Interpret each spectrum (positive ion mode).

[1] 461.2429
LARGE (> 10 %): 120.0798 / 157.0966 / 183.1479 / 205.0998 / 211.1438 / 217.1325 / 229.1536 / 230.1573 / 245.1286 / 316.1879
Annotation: Likely formula C20H36N4O6S ([M+H]+, ion C20H37N4O6S+). A better scan would help confirm this. It comes off at 202 s.
Peak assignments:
  120.0798 C8H10N+
  157.0966 C7H13N2O2+
  183.1479 C10H19N2O+
  211.1438 C11H19N2O2+
  217.1325 C13H17N2O+
  229.1536 C11H21N2O3+
  245.1286 C14H17N2O2+
Possible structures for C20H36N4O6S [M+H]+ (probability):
  CCC(C)C(NC(=O)C1CCCN1C(=O)C(CCSC)NC(=O)C(N)C(C)O)C(=O)O (in silico) (0.11)
  CSCCC(NC(=O)C(N)C(C)O)C(=O)N1CCCC1C(=O)NC(CC(C)C)C(=O)O (in silico) (0.05)
  not listed (0.84)

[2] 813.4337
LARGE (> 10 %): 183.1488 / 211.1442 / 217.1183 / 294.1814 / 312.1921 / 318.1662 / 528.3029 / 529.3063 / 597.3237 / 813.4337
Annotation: Likely formula C36H60N8O13 ([M+H]+, ion C36H61N8O13+). It comes off at 204 s.
Peak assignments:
  183.1488 C10H19N2O+
  211.1442 C11H19N2O2+
  294.1814 C15H24N3O3+
  813.4337 C36H61N8O13+ (precursor)

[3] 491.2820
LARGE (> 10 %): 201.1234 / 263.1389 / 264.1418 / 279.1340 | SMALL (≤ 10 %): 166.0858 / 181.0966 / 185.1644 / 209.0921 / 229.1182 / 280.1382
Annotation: Best ion formula, uncertain: C25H39N4O6+. It comes off at 204 s.
Peak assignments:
  166.0858 C9H12NO2+
  181.0966 C9H13N2O2+
  185.1644 C10H21N2O+
  201.1234 C9H17N2O3+
  209.0921 C10H13N2O3+
  229.1182 C10H17N2O4+
  263.1389 C14H19N2O3+
  279.1340 C14H19N2O4+

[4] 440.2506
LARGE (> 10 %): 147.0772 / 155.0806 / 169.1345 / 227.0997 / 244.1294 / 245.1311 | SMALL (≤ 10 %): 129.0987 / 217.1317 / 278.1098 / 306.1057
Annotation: Likely formula C20H33N5O6 ([M+H]+, ion C20H34N5O6+). A better scan would help confirm this. It comes off at 205 s.
Peak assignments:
  147.0772 C5H11N2O3+
  155.0806 C7H11N2O2+
  169.1345 C9H17N2O+
  227.0997 C5H15N4O6+
  244.1294 C10H18N3O4+
  278.1098 C8H16N5O6+
Possible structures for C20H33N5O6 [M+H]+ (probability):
  CC(C)C(NC(=O)C1CCCN1)C(=O)N1CCCC1C(=O)NC(CCC(N)=O)C(=O)O (in silico) (0.13)
  not listed (0.87)

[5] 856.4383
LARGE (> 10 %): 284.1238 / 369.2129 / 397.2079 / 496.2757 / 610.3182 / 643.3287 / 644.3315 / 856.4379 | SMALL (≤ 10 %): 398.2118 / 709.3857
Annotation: Likely formula C37H61N9O14 ([M+H]+, ion C37H62N9O14+). It comes off at 207 s.
Possible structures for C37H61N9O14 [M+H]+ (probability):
  CCC(C)C(NC(=O)C(CCC(=O)O)NC(=O)CNC(=O)C1CCCN1C(=O)C(NC(=O)C(N)CC(N)=O)C(C)C)C(=O)NC(C(=O)NC(CCC(=O)O)C(=O)O)C(C)C (in silico) (0.07)
  CC(C)CC(NC(=O)C(CCC(=O)O)NC(=O)CNC(=O)C1CCCN1C(=O)C(NC(=O)C(N)CC(N)=O)C(C)C)C(=O)NC(C(=O)NC(CCC(=O)O)C(=O)O)C(C)C (in silico) (0.04)
  not listed (0.89)

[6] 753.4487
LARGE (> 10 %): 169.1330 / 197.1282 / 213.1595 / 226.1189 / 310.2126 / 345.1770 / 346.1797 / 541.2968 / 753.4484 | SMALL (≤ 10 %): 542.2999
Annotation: Likely formula C35H60N8O10 ([M+H]+, ion C35H61N8O10+). It comes off at 212 s.
Peak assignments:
  169.1330 C9H17N2O+
  197.1282 C10H17N2O2+
  213.1595 C11H21N2O2+
  226.1189 C10H16N3O3+
  310.2126 C16H28N3O3+
  753.4484 C35H61N8O10+ (precursor)
Possible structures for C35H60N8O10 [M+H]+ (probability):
  CC(C)CC(NC(=O)C(N)C(C)C)C(=O)N1CCCC1C(=O)NC(C(=O)N1CCCC1C(=O)NC(CCC(N)=O)C(=O)NC(C(=O)O)C(C)O)C(C)C (in silico) (0.06)
  CCC(C)C(NC(=O)C(N)C(C)C)C(=O)N1CCCC1C(=O)NC(C(=O)N1CCCC1C(=O)NC(CCC(N)=O)C(=O)NC(C(=O)O)C(C)O)C(C)C (in silico) (0.04)
  not listed (0.90)

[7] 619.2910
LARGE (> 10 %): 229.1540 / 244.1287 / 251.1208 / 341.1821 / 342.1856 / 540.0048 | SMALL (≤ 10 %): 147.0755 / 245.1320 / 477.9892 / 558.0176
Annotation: Likely formula C29H42N6O7S ([M+H]+, ion C29H43N6O7S+). It comes off at 213 s.
Peak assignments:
  147.0755 C5H11N2O3+
  229.1540 C11H21N2O3+
  244.1287 C10H18N3O4+
  251.1208 C13H19N2OS+
Possible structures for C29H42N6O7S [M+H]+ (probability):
  CSCCC(N)C(=O)NC(Cc1ccccc1)C(=O)N1CCCC1C(=O)N1CCCC1C(=O)NC(CCC(N)=O)C(=O)O (in silico) (0.19)
  not listed (0.81)

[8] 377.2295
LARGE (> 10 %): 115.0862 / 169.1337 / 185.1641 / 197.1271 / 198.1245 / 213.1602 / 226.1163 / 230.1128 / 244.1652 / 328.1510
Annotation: Best ion formula, uncertain: C17H33N2O7+. This spectrum alone may not be enough to confirm it. It comes off at 213 s.
Peak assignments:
  115.0862 C5H11N2O+
  169.1337 C9H17N2O+
  185.1641 C10H21N2O+
  197.1271 C10H17N2O2+
  213.1602 C11H21N2O2+

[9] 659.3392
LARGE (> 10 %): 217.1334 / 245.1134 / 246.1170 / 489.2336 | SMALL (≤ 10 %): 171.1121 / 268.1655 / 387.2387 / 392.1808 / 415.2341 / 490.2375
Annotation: Likely CC(NC(=O)C(N)C(C)C)C(=O)N1CCCC1C(=O)NC(Cc1ccccc1)C(=O)N1CCCC1C(=O)NC(CCC(=O)O)C(=O)O or a close isomer (C32H46N6O9, [M+H]+). Class: Carboxylic acids and derivatives. It comes off at 216 s.
Peak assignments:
  217.1334 C13H17N2O+
  268.1655 C13H22N3O3+
  392.1808 C19H26N3O6+
Possible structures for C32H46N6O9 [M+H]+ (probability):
  CC(NC(=O)C(N)C(C)C)C(=O)N1CCCC1C(=O)NC(Cc1ccccc1)C(=O)N1CCCC1C(=O)NC(CCC(=O)O)C(=O)O (0.80)
  not listed (0.20)

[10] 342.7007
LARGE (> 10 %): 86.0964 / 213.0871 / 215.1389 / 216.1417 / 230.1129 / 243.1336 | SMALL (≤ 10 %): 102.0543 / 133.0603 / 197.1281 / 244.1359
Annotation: Low-mass fragments fit 102.0543 C4H8NO2+, 86.0964 C5H12N+. It comes off at 220 s.

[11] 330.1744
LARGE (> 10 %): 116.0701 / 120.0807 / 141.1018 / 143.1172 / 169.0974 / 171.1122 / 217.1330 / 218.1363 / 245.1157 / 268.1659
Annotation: Low-mass fragments fit 120.0807 C8H10N+, 116.0701 C5H10NO2+. It comes off at 220 s.

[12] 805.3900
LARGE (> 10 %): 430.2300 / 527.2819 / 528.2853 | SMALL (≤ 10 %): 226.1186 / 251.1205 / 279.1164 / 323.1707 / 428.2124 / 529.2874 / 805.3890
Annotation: Likely formula C37H56N8O10S ([M+H]+, ion C37H57N8O10S+). It comes off at 222 s.
Peak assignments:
  226.1186 C10H16N3O3+
Possible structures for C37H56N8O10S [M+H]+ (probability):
  CSCCC(N)C(=O)NC(Cc1ccccc1)C(=O)N1CCCC1C(=O)N1CCCC1C(=O)NC(CCC(N)=O)C(=O)NC(CO)C(=O)NC(C(=O)O)C(C)C (in silico) (0.21)
  not listed (0.79)

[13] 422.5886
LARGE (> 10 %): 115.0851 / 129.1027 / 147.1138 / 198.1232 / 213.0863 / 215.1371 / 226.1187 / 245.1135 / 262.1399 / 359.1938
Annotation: Low-mass fragments fit 115.0851 C5H11N2O+. It comes off at 222 s.

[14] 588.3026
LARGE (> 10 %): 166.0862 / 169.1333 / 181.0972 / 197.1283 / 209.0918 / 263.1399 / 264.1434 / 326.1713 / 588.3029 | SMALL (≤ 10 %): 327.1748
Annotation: Likely CC(C)C(NC(=O)C1CCCN1)C(=O)NC(CCC(=O)O)C(=O)N1CCCC1C(=O)NC(Cc1ccccc1)C(=O)O or a close isomer (C29H41N5O8, [M+H]+). Class: Polypeptides. It comes off at 224 s.
Peak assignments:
  166.0862 C9H12NO2+
  169.1333 C9H17N2O+
  181.0972 C9H13N2O2+
  197.1283 C10H17N2O2+
  209.0918 C10H13N2O3+
  263.1399 C14H19N2O3+
  326.1713 C15H24N3O5+
  588.3029 C29H42N5O8+ (precursor)
Possible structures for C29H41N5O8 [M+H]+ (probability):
  CC(C)C(NC(=O)C1CCCN1)C(=O)NC(CCC(=O)O)C(=O)N1CCCC1C(=O)NC(Cc1ccccc1)C(=O)O (0.79)
  not listed (0.21)

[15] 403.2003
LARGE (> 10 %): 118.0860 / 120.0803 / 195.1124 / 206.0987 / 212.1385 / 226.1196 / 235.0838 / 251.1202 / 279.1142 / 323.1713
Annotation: Low-mass fragments fit 120.0803 C8H10N+, 118.0860 C5H12NO2+. It comes off at 225 s.

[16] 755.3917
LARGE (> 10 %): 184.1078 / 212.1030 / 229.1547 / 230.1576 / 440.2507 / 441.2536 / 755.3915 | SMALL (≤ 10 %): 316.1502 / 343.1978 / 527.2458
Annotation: Likely formula C33H54N8O12 ([M+H]+, ion C33H55N8O12+). It comes off at 229 s.
Peak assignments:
  184.1078 C8H14N3O2+
  212.1030 C9H14N3O3+
  229.1547 C11H21N2O3+
  755.3915 C33H55N8O12+ (precursor)

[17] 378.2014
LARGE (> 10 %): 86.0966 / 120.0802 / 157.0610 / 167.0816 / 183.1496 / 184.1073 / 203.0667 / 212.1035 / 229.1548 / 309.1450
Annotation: Probably not a sample metabolite as such: magnesium adduct ion, MgC18H30N2O5+. It comes off at 230 s.

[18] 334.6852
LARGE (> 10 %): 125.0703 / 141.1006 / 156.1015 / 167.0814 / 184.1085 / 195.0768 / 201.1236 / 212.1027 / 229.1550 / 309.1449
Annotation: No confident match or formula. It comes off at 231 s.

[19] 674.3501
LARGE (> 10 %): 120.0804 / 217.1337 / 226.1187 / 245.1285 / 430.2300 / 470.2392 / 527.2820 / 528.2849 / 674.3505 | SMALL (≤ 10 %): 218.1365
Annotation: Likely CC(C)C(NC(=O)C(CO)NC(=O)C(CCC(N)=O)NC(=O)C1CCCN1C(=O)C1CCCN1C(=O)C(N)Cc1ccccc1)C(=O)O or a close isomer (C32H47N7O9, [M+H]+). It comes off at 231 s.
Peak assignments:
  120.0804 C8H10N+
  217.1337 C13H17N2O+
  226.1187 C10H16N3O3+
  245.1285 C14H17N2O2+
  674.3505 C32H48N7O9+ (precursor)
Possible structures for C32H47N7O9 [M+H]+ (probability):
  CC(C)C(NC(=O)C(CO)NC(=O)C(CCC(N)=O)NC(=O)C1CCCN1C(=O)C1CCCN1C(=O)C(N)Cc1ccccc1)C(=O)O (0.74)
  not listed (0.26)

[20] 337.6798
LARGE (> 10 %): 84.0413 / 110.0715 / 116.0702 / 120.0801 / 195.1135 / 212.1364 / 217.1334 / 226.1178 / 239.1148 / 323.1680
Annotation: Low-mass fragments fit 116.0702 C5H10NO2+. It comes off at 233 s.

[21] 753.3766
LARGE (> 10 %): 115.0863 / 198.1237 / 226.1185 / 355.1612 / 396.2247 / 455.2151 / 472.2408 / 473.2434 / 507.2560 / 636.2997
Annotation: Likely formula C33H52N8O12 ([M+H]+, ion C33H53N8O12+). It comes off at 234 s.
Peak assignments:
  115.0863 C5H11N2O+
  198.1237 C9H16N3O2+
  226.1185 C10H16N3O3+

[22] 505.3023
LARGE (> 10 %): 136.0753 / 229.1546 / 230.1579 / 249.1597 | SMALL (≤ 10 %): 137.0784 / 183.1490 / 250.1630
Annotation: Tentatively CCC(C)C(NC(=O)C1CCCN1C(=O)C(NC(=O)C(N)Cc1ccc(O)cc1)C(C)CC)C(=O)O or a related isomer (C26H40N4O6, [M+H]+). Class: Polypeptides. It comes off at 236 s.
Peak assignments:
  136.0753 C8H10NO+
  183.1490 C10H19N2O+
  229.1546 C11H21N2O3+
  249.1597 C14H21N2O2+
Possible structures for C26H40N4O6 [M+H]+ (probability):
  CCC(C)C(NC(=O)C1CCCN1C(=O)C(NC(=O)C(N)Cc1ccc(O)cc1)C(C)CC)C(=O)O (0.38)
  CCC(C)C(NC(=O)C1CCCN1C(=O)C(CC(C)C)NC(=O)C(N)Cc1ccc(O)cc1)C(=O)O (in silico) (0.03)
  CCC(C)C(NC(=O)C(N)Cc1ccc(O)cc1)C(=O)N1CCCC1C(=O)NC(CC(C)C)C(=O)O (in silico) (0.03)
  not listed (0.56)

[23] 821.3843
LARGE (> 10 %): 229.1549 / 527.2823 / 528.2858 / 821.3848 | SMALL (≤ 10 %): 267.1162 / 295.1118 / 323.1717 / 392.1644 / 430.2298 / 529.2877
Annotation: Likely formula C37H56N8O11S ([M+H]+, ion C37H57N8O11S+). It comes off at 237 s.
Peak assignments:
  229.1549 C11H21N2O3+
  821.3848 C37H57N8O11S+ (precursor)
Possible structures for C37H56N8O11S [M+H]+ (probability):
  CC(C)C(NC(=O)C(CO)NC(=O)C(CCC(N)=O)NC(=O)C1CCCN1C(=O)C1CCCN1C(=O)C(Cc1ccccc1)NC(=O)C(N)CCS(C)=O)C(=O)O (in silico) (0.14)
  not listed (0.86)

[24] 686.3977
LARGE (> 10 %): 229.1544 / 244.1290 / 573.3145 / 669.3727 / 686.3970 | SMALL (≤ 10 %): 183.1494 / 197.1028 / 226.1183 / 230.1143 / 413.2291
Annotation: Likely formula C33H51N9O7 ([M+H]+, ion C33H52N9O7+). It comes off at 238 s.
Peak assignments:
  183.1494 C10H19N2O+
  226.1183 C10H16N3O3+
  229.1544 C11H21N2O3+
  669.3727 C33H49N8O7+
  686.3970 C33H52N9O7+ (precursor)
Possible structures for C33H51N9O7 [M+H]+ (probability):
  CCC(C)C(NC(=O)C1CCCN1C(=O)C(Cc1ccccc1)NC(=O)C1CCCN1C(=O)CNC(=O)C(N)CCCNC(=N)N)C(=O)O (0.46)
  not listed (0.54)

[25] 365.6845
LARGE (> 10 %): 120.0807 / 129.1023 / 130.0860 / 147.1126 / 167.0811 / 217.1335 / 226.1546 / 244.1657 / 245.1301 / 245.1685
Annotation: Low-mass fragments fit 120.0807 C8H10N+. It comes off at 240 s.

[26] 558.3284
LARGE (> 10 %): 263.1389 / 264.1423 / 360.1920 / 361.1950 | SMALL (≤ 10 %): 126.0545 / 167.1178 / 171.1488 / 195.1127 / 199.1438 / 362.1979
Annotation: Likely CC(C)C(N)C(=O)NC(C(=O)N1CCCC1C(=O)N1CCCC1C(=O)NC(Cc1ccccc1)C(=O)O)C(C)C or a close isomer (C29H43N5O6, [M+H]+). It comes off at 244 s.
Peak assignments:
  126.0545 C6H8NO2+
  171.1488 C9H19N2O+
  195.1127 C10H15N2O2+
  199.1438 C10H19N2O2+
  263.1389 C14H19N2O3+
  360.1920 C19H26N3O4+
Possible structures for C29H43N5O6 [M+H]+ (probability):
  CC(C)C(N)C(=O)NC(C(=O)N1CCCC1C(=O)N1CCCC1C(=O)NC(Cc1ccccc1)C(=O)O)C(C)C (0.79)
  not listed (0.21)

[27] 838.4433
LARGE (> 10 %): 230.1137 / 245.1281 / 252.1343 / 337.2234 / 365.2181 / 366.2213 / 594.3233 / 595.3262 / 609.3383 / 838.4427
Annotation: Tentatively CCC(C)C(NC(=O)C1CCCN1C(=O)CNC(=O)C1CCCN1C(=O)C(Cc1ccccc1)NC(=O)C1CCCN1)C(=O)N1CCCC1C(=O)NC(CC(N)=O)C(=O)O or a related isomer (C41H59N9O10, [M+H]+). It comes off at 245 s.
Peak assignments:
  245.1281 C14H17N2O2+
  252.1343 C12H18N3O3+
  838.4427 C41H60N9O10+ (precursor)
Possible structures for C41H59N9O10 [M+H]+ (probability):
  CCC(C)C(NC(=O)C1CCCN1C(=O)CNC(=O)C1CCCN1C(=O)C(Cc1ccccc1)NC(=O)C1CCCN1)C(=O)N1CCCC1C(=O)NC(CC(N)=O)C(=O)O (0.52)
  CC(C)CC(NC(=O)C1CCCN1C(=O)CNC(=O)C1CCCN1C(=O)C(Cc1ccccc1)NC(=O)C1CCCN1)C(=O)N1CCCC1C(=O)NC(CC(N)=O)C(=O)O (in silico) (0.05)
  not listed (0.43)

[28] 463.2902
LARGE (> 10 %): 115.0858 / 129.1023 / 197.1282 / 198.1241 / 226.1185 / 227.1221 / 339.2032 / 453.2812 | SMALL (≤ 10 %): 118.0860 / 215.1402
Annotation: Low-mass fragments fit 118.0860 C5H12NO2+, 115.0858 C5H11N2O+. It comes off at 246 s.

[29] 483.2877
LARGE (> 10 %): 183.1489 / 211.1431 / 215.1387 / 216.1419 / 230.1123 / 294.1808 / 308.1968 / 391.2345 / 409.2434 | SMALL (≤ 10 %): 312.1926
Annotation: Ranked ion formulas (unconfirmed): C25H43N2O5S+ (93% of fragment height). It comes off at 247 s.

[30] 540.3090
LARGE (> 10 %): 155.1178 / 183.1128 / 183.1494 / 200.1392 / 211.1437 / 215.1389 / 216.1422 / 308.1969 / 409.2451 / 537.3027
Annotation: Ranked ion formulas (unconfirmed): C27H46N3O6S+ (95% of fragment height); C30H42N3O6+ (87% of fragment height). It comes off at 249 s.

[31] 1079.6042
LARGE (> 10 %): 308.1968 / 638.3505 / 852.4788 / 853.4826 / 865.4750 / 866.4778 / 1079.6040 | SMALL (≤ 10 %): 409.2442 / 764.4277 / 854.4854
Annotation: Tentatively CCC(C)C(NC(=O)C(N)CC(N)=O)C(=O)N1CCCC1C(=O)N1CCCC1C(=O)NC(CC(C)C)C(=O)NC(C(=O)NC(CCC(N)=O)C(=O)NC(C(=O)N1CCCC1C(=O)NC(C(=O)O)C(C)C)C(C)O)C(C)O or a related isomer (C49H82N12O15, [M+H]+). It comes off at 249 s.
Peak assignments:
  308.1968 C16H26N3O3+
  1079.6040 C49H83N12O15+ (precursor)
Possible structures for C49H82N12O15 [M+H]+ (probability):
  CCC(C)C(NC(=O)C(N)CC(N)=O)C(=O)N1CCCC1C(=O)N1CCCC1C(=O)NC(CC(C)C)C(=O)NC(C(=O)NC(CCC(N)=O)C(=O)NC(C(=O)N1CCCC1C(=O)NC(C(=O)O)C(C)C)C(C)O)C(C)O (0.34)
  CC(C)CC(NC(=O)C1CCCN1C(=O)C1CCCN1C(=O)C(CC(C)C)NC(=O)C(N)CC(N)=O)C(=O)NC(C(=O)NC(CCC(N)=O)C(=O)NC(C(=O)N1CCCC1C(=O)NC(C(=O)O)C(C)C)C(C)O)C(C)O (in silico) (0.03)
  not listed (0.63)

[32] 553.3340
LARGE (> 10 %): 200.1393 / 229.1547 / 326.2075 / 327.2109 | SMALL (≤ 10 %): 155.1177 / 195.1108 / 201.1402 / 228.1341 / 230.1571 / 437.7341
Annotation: Tentatively CCC(C)C(NC(=O)C(N)CC(N)=O)C(=O)N1CCCC1C(=O)N1CCCC1C(=O)NC(CC(C)C)C(=O)O or a related isomer (C26H44N6O7, [M+H]+). Class: Polypeptides. It comes off at 250 s.
Peak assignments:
  155.1177 C8H15N2O+
  200.1393 C9H18N3O2+
  228.1341 C10H18N3O3+
  229.1547 C11H21N2O3+
  326.2075 C16H28N3O4+
Possible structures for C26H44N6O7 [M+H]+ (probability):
  CCC(C)C(NC(=O)C(N)CC(N)=O)C(=O)N1CCCC1C(=O)N1CCCC1C(=O)NC(CC(C)C)C(=O)O (0.30)
  CCC(C)C(NC(=O)C1CCCN1C(=O)C1CCCN1C(=O)C(NC(=O)C(N)CC(N)=O)C(C)CC)C(=O)O (in silico) (0.10)
  not listed (0.60)

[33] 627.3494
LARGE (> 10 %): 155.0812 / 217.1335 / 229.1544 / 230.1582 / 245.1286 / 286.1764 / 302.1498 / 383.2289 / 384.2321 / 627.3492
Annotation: Likely Isoleucine, L-prolyl-phenylalanyl-prolylglycyl-prolyl-, CCC(C)C(NC(=O)C1CCCN1C(=O)CNC(=O)C1CCCN1C(=O)C(Cc1ccccc1)NC(=O)C1CCCN1)C(=O)O or a close isomer (C32H46N6O7, [M+H]+). It comes off at 251 s.
Peak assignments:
  155.0812 C7H11N2O2+
  217.1335 C13H17N2O+
  229.1544 C11H21N2O3+
  245.1286 C14H17N2O2+
  286.1764 C13H24N3O4+
  302.1498 C16H20N3O3+
  627.3492 C32H47N6O7+ (precursor)
Possible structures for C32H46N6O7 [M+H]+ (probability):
  Isoleucine, L-prolyl-phenylalanyl-prolylglycyl-prolyl-, CCC(C)C(NC(=O)C1CCCN1C(=O)CNC(=O)C1CCCN1C(=O)C(Cc1ccccc1)NC(=O)C1CCCN1)C(=O)O (0.71)
  CC(C)CC(NC(=O)C1CCCN1C(=O)CNC(=O)C1CCCN1C(=O)C(Cc1ccccc1)NC(=O)C1CCCN1)C(=O)O (in silico) (0.03)
  not listed (0.26)

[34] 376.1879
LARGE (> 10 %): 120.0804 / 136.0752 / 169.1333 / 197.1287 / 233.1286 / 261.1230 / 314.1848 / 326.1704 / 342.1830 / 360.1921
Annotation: Low-mass fragments fit 120.0804 C8H10N+. It comes off at 253 s.

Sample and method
Organism or sample type: Staphylococcus aureus
MS platform: impact
Medium: CA-MHB
Time: 3.0 h
Method: positive polarity, MS2
Strain: TCH1516
Data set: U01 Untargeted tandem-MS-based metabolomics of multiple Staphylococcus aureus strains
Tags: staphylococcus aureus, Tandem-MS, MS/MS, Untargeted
